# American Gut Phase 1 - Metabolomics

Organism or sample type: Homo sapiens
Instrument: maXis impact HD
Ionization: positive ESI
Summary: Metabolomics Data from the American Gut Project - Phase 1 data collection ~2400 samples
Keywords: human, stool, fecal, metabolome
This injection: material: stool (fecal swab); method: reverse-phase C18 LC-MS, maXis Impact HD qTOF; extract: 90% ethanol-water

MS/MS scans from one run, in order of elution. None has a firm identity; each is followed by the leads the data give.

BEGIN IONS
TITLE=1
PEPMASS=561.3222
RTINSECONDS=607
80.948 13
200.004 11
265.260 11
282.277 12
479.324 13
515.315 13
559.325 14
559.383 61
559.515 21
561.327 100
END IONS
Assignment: Mass differences fit CH2O2 to 515.315.

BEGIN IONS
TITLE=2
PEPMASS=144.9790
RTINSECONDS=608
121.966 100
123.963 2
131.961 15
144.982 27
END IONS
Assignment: Reads as inorganic or metal-containing ion. A better scan would help confirm this.

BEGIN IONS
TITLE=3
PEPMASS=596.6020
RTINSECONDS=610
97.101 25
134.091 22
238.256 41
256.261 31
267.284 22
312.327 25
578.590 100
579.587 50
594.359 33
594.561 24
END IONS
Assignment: Mass differences fit H2O to 578.590. Small ions: 97.101 C7H13+.

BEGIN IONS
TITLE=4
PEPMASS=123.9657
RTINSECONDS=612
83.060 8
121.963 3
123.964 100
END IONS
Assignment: Reads as inorganic or metal-containing ion. A better scan would help confirm this.

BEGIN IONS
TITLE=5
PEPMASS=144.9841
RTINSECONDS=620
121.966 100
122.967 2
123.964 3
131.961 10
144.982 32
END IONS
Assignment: Tentative composition C5H2N2NaS+. A better scan would help confirm this. Much of the strong signal is not assigned to this ion.

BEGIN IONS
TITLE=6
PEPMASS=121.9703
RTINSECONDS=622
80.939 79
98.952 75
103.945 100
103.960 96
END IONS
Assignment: Reads as inorganic or metal-containing ion.

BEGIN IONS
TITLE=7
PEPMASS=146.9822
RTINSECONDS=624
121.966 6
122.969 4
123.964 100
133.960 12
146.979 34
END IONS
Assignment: Reads as inorganic or metal-containing ion.

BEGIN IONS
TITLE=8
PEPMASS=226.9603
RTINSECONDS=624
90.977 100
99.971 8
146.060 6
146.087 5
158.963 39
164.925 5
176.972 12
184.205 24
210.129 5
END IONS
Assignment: Reads as inorganic or metal-containing ion. A better scan would help confirm this.

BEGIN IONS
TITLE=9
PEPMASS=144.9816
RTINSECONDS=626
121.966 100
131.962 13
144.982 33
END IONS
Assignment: Reads as inorganic or metal-containing ion.

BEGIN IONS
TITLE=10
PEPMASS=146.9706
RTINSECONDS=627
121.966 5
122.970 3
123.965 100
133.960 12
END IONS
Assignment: Reads as inorganic or metal-containing ion.

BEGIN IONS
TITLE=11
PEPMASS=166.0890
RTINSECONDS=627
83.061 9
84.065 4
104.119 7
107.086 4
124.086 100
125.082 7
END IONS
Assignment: Not annotated.

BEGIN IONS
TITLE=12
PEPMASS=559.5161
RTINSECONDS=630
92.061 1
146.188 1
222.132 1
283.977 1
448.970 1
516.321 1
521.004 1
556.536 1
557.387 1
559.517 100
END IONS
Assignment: Tentative composition C34H68N2NaO2+. Another ion of the same compound would help confirm this.

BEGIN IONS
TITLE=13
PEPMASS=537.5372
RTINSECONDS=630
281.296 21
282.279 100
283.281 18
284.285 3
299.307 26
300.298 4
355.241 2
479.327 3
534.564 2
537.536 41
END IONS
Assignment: C34H69N2O2+; most likely C34H68N2O2 as [M+H]+. No structure assigned. A better scan would help confirm this.
Peaks: 281.296 C18H37N2+; 282.279 C18H36NO+; 537.536 C34H69N2O2+ precursor
Ranked candidates for C34H68N2O2 [M+H]+: N-[2-(hexadecanoylamino)ethyl]hexadecanamide, CCCCCCCCCCCCCCCC(=O)NCCNC(=O)CCCCCCCCCCCCCCC 0.24; 2-hexyl-N-[2-(2-hexyldecanoylamino)ethyl]decanamide, CCCCCCCCC(CCCCCC)C(=O)NCCNC(=O)C(CCCCCC)CCCCCCCC 0.04; other 0.72

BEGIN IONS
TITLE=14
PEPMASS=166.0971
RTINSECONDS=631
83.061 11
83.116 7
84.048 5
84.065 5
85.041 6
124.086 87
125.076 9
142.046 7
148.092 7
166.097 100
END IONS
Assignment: Tentative composition C8H12N3O+.
Peaks: 124.086 C6H10N3+; 166.097 C8H12N3O+ precursor
Ranked candidates for C8H11N3O [M+H]+: CC(=O)Nc1nc(N)ccc1C (in silico) 0.04; CC(=O)Nc1cc(C)cc(N)n1 (in silico) 0.03; CC(=O)Nc1ccc(C)c(N)n1 (in silico) 0.03; other 0.90
